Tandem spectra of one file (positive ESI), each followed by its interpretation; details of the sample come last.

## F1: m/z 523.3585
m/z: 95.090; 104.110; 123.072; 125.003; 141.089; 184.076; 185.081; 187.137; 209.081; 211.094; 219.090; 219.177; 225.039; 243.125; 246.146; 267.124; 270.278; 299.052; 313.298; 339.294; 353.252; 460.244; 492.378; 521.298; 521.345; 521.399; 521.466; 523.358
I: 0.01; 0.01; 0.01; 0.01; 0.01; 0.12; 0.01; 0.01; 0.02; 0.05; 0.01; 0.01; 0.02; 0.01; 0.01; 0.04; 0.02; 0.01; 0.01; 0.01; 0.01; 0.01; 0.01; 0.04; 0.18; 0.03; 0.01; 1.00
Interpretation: Candidate ion formulas, none certain: C25H51N2O9+ (score 0.10, explains 71%). Retention time: 461 s.

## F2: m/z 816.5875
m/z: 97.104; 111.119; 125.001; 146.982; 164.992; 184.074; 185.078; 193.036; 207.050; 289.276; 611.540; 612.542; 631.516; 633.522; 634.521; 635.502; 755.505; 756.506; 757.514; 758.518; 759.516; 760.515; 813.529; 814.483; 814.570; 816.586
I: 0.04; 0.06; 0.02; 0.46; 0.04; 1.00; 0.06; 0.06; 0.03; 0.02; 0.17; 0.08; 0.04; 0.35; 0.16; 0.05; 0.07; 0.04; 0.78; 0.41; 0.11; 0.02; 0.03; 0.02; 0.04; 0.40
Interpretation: Best ion formula, uncertain: C46H84NNaO7P+. Class: Glycerophospholipids. Retention time: 478 s.
Annotated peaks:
- 146.982 C2H5NaO4P+
- 164.992 C2H7NaO5P+
- 757.514 C43H75NaO7P+
- 816.586 precursor

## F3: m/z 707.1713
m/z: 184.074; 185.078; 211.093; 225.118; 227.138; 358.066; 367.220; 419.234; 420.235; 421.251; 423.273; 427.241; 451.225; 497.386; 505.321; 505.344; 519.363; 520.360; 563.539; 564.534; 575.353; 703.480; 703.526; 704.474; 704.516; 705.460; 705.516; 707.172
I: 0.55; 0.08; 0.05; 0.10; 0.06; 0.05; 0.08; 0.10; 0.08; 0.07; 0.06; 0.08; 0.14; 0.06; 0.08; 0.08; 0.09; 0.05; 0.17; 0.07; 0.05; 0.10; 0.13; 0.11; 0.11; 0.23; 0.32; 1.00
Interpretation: Likely siloxane background ion. This scan alone may not settle the call. Retention time: 513 s.

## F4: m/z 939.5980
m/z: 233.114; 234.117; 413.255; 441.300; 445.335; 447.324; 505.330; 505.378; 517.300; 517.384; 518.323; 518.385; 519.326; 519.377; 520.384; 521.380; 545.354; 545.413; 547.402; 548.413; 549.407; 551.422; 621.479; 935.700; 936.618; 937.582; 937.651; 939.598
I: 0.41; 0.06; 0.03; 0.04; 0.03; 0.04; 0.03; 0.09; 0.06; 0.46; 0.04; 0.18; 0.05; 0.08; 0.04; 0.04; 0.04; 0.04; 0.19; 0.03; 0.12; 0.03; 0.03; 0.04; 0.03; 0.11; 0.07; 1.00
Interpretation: A weak lead: PI 42:6, C51H87O13P, [M+H]+. This scan alone may not settle the call. Retention time: 516 s.
Annotated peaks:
- 413.255 C22H37O7+
- 445.335 C28H45O4+
- 517.300 C26H45O10+
- 519.377 C28H56O6P+
- 521.380 C31H53O6+
- 545.413 C34H58O3P+
- 547.402 C33H55O6+
- 549.407 C33H58O4P+
- 551.422 C33H60O4P+
- 939.598 precursor

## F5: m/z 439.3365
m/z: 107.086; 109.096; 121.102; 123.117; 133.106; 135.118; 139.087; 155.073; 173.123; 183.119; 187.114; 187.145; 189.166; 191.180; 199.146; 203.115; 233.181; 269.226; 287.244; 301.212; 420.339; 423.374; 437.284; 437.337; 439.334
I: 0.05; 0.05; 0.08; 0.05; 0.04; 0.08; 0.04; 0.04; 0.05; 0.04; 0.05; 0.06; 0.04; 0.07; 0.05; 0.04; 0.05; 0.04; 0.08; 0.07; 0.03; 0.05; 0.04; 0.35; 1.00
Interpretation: Low-mass fragments fit 123.117 C9H15+, 121.102 C9H13+, 107.086 C8H11+. Retention time: 484 s.

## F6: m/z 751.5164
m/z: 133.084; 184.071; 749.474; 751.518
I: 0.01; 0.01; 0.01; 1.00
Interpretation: Best ion formula, uncertain: C38H76N2O10P+. This scan alone may not settle the call. Retention time: 406 s.

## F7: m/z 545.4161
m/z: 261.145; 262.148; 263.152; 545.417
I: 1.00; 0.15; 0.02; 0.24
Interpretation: Ion C32H58NaO5+, likely [M+Na]+ of C32H58O5; structure open. Retention time: 520 s.
Annotated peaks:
- 261.145 C14H22NaO3+
- 545.417 precursor
Structure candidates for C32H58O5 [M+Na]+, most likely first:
- CCCCCCCCCCCCCCCCCC(=O)OC1CCC(C)C23OC(C)C(CC(O)C12C)C3O (in silico), p=4%
- CCCCCCCCCCCCCCCCCC(=O)OC1CCC(O)C2CC(=O)OC(C)CCCCC12 (in silico), p=3%
- CCCCCCCCCCCCCCCCCOC1OC2OC3(C)CCC4C(C)CCC(C1C)C24OO3 (in silico), p=3%
- something else, p=90%

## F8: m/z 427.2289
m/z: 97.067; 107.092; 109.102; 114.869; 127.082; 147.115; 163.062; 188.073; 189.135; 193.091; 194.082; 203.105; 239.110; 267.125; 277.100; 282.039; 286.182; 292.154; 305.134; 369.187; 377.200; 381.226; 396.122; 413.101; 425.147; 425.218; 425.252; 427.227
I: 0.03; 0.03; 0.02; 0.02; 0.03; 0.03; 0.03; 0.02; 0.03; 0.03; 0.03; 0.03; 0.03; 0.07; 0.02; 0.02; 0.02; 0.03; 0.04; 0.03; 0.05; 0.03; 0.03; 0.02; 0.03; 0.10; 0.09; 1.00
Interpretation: Neutral losses: CH2O2 to 381.226. Low-mass fragments fit 109.102 C8H13+. Retention time: 268 s.

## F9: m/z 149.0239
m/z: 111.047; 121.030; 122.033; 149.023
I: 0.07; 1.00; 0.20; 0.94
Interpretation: Best ion formula, uncertain: C8H5O3+. This scan alone may not settle the call. Retention time: 489 s.

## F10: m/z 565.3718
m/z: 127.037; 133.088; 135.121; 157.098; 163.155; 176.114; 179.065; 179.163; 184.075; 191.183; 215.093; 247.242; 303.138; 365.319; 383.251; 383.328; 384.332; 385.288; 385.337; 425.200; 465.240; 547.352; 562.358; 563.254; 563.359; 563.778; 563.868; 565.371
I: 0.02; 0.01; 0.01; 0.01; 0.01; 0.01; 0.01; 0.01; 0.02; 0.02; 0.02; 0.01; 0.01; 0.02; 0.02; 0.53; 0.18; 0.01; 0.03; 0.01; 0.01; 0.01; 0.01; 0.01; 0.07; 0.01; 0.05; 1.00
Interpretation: Best ion formula, uncertain: C32H53O8+. Retention time: 401 s.
Annotated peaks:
- 383.328 C27H43O+
- 565.371 precursor

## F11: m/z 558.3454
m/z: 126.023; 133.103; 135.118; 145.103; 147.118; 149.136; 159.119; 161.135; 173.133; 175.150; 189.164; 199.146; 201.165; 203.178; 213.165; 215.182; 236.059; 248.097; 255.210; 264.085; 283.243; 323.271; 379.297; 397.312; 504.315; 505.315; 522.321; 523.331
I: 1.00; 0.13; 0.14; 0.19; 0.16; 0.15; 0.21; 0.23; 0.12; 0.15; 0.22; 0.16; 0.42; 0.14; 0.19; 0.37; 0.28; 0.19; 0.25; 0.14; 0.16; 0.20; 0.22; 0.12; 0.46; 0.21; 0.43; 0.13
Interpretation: Ion C29H52NO7S+, likely [M+H]+ of C29H51NO7S; structure open. Class: Steroids and steroid derivatives. Retention time: 299 s.
Annotated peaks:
- 133.103 C7H17S+
- 145.103 C8H17S+
- 147.118 C11H15+
- 159.119 C9H19S+
- 161.135 C9H21S+
- 173.133 C13H17+
- 175.150 C10H23S+
- 189.164 C14H21+
- 199.146 C15H19+
- 201.165 C15H21+
- 203.178 C15H23+
- 215.182 C13H27S+
- 236.059 C8H14NO5S+
- 248.097 C10H18NO4S+
- 255.210 C19H27+
- 379.297 C27H39O+
- 504.315 C29H46NO4S+
- 505.315 C26H49O7S+
- 522.321 C29H48NO5S+
Structure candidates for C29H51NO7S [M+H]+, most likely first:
- CC(CCC(O)C(C)C(=O)NCCS(=O)(=O)O)C1CCC2C3C(O)CC4CC(O)CCC4(C)C3CCC12C (in silico), p=17%
- something else, p=83%

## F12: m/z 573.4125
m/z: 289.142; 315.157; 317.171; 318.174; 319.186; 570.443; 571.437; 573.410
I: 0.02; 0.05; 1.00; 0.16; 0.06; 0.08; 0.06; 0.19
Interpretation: Ion C33H58NaO6+, likely [M+Na]+ of C33H58O6; structure open. Retention time: 514 s.
Annotated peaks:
- 317.171 C17H26NaO4+
- 319.186 C17H28NaO4+
- 573.410 precursor

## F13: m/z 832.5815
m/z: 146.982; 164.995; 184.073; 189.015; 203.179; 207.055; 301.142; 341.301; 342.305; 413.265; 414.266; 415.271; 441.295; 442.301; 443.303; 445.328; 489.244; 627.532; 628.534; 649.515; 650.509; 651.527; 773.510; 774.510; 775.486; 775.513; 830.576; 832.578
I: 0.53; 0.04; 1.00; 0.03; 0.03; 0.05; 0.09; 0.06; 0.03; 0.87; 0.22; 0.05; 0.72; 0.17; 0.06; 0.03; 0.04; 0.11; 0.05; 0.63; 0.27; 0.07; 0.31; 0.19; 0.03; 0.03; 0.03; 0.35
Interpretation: Likely the lipid PC 40:7 (C48H82NO8P, [M+H]+). Retention time: 506 s.
Annotated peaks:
- 164.995 C4H6O5P+
- 184.073 C5H15NO4P+
- 627.532 C41H71O4+
- 773.510 C45H74O8P+
- 774.510 C44H73NO8P+
- 832.578 precursor

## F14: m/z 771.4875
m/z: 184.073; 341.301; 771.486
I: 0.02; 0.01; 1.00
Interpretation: A weak lead: PS 34:5, C40H68NO10P, [M+NH4]+. This scan alone may not settle the call. Retention time: 385 s.
Annotated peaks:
- 184.073 C5H15NO4P+
- 341.301 C21H41O3+
- 771.486 precursor

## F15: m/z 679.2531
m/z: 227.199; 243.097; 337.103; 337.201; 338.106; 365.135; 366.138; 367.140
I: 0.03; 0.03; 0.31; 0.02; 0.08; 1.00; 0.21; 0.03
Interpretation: Candidate ion formulas, none certain: C28H43N2O17+ (score 0.10, explains 100%); C31H44NaO15+ (score 0.09, explains 100%). Retention time: 374 s.

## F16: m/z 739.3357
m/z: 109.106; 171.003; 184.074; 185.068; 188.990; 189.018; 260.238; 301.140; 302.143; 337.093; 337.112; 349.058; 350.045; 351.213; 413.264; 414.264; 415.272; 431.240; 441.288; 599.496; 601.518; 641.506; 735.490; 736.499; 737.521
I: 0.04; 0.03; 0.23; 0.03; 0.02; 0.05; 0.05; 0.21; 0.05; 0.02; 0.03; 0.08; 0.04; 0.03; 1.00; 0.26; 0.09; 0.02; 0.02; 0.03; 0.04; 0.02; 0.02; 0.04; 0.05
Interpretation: No confident match or formula. Retention time: 501 s.

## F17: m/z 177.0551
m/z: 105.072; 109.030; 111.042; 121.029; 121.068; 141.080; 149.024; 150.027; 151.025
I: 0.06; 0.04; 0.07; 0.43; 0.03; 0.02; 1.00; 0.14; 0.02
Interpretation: Tentatively Monoethyl phthalate, CCOC(=O)c1ccccc1C(=O)O (C10H10O4, [M+H-H2O]+). Class: Benzene and substituted derivatives. Retention time: 294 s.
Annotated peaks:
- 121.029 C7H5O2+
- 149.024 C8H5O3+
Structure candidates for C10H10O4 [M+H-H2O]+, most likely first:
- Monoethyl phthalate, CCOC(=O)c1ccccc1C(=O)O, p=59%
- something else, p=41%

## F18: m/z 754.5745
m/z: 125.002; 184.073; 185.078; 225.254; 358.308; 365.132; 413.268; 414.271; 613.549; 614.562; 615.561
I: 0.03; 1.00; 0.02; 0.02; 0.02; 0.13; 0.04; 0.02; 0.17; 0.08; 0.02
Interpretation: Composition C43H81NO7P+; not identified further. Class: Glycerophospholipids. This scan alone may not settle the call. Retention time: 493 s.
Annotated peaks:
- 184.073 C5H15NO4P+
- 614.562 C37H77NO3P+

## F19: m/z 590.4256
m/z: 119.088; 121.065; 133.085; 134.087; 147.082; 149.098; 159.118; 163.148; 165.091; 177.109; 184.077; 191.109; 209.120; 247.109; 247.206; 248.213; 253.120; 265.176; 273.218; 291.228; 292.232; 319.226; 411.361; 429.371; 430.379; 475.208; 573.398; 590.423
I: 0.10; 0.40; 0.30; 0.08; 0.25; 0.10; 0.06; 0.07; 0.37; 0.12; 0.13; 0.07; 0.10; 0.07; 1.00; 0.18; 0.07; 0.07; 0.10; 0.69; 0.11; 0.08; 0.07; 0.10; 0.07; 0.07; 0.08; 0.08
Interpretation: Ion C31H60NO9+, likely [M+NH4]+ of C31H56O9; structure open. Class: Phenol ethers. Retention time: 392 s.
Annotated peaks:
- 121.065 C8H9O+
- 147.082 C10H11O+
- 159.118 C12H15+
- 163.148 C12H19+
- 165.091 C10H13O2+
- 184.077 C12H10NO+
- 247.206 C17H27O+
- 253.120 C17H17O2+
- 319.226 C20H31O3+
- 411.361 C29H47O+
- 429.371 C29H49O2+
- 573.398 C31H57O9+
- 590.423 precursor
Structure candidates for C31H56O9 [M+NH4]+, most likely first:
- CCCCCCCCCc1ccc(OCCOCCOCCOCCOCCOCCOCCOCCO)cc1, p=44%
- CCCCCCCCCc1ccccc1OCCOCCOCCOCCOCCOCCOCCOCCO, p=7%
- CC(C)CCCCCCc1cccc(OCCOCCOCCOCCOCCOCCOCCOCCO)c1, p=4%
- something else, p=45%

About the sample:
Source given for the study: animalia
MS platform: maXis
Preparation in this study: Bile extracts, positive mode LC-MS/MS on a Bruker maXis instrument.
Method: positive mode LC-MS/MS, maXis
Material: bile
Title: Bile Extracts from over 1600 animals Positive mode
Keywords: Bile Acids, Animals, Bile Salts
